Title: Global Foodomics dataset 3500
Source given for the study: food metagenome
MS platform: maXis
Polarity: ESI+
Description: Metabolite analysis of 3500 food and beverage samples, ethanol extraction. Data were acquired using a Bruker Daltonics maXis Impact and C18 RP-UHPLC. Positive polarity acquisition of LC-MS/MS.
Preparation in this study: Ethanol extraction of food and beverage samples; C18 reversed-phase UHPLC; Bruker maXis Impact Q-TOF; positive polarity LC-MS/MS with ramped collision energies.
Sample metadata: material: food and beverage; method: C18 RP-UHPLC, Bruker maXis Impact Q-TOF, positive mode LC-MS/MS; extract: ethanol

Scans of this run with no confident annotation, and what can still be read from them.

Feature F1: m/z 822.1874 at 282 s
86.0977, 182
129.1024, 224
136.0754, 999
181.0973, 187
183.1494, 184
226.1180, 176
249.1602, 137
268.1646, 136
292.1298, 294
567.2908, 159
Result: Not annotated.

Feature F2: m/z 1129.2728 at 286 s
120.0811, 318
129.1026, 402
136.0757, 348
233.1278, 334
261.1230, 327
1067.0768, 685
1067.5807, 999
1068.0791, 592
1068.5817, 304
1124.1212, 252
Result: Not annotated.

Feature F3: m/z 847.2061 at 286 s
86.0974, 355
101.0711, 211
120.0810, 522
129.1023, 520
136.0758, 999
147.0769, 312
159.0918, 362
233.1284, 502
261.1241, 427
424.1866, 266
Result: Low-mass fragments fit 159.0918 C10H11N2+, 147.0769 C5H11N2O3+, 101.0711 C4H9N2O+.

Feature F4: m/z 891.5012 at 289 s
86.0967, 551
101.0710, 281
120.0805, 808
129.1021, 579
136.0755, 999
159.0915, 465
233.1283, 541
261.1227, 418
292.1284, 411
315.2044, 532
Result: Low-mass fragments fit 159.0915 C10H11N2+, 101.0710 C4H9N2O+, 86.0967 C5H12N+.

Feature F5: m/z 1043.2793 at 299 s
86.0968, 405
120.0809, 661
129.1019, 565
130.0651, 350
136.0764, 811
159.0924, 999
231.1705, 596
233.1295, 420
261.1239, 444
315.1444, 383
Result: Low-mass fragments fit 130.0651 C9H8N+, 86.0968 C5H12N+.

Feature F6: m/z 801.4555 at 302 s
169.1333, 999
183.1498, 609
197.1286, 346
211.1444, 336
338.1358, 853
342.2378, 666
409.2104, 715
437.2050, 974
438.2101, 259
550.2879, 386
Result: Low-mass fragments fit 169.1333 C9H17N2O+.

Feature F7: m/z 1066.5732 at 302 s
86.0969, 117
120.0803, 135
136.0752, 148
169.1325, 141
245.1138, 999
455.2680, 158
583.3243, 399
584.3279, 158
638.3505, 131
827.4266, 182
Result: Low-mass fragments fit 86.0969 C5H12N+.

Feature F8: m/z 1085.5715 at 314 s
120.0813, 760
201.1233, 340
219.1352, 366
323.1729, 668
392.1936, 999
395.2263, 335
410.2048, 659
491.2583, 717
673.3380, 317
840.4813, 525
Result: Unknown.

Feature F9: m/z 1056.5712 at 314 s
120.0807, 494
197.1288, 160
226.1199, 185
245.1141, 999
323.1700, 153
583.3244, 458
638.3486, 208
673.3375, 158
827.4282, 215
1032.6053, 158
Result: Not annotated.

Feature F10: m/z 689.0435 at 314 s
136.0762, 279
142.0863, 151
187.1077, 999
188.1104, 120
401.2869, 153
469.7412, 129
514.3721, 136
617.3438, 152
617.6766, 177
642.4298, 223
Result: Low-mass fragments fit 142.0863 C7H12NO2+.

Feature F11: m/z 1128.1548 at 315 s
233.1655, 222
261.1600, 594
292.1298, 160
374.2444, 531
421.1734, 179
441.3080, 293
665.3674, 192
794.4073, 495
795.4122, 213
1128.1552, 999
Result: No annotation.

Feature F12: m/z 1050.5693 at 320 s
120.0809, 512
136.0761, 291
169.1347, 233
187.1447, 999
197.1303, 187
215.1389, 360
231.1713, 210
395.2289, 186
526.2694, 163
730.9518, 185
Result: Unknown.

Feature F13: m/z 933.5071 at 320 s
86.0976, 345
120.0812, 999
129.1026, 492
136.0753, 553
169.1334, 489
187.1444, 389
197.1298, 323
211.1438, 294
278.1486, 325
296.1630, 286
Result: Low-mass fragments fit 169.1334 C9H17N2O+.

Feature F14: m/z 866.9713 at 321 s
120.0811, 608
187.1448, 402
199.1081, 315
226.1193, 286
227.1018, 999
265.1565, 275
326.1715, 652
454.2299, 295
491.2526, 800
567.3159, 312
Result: Unassigned.

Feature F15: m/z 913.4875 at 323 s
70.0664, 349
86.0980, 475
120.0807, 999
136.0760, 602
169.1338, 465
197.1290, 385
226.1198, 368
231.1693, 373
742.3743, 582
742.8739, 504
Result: Low-mass fragments fit 169.1338 C9H17N2O+.

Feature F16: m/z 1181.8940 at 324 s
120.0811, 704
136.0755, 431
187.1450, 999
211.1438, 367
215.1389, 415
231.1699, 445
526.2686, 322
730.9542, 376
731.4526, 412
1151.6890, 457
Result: No annotation.

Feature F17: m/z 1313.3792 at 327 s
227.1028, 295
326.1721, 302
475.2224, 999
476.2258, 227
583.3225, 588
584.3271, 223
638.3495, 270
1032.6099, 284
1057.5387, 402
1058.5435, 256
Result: Unknown.

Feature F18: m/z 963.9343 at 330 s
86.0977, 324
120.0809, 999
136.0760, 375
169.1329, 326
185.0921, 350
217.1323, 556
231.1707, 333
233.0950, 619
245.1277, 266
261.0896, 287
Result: Unknown.
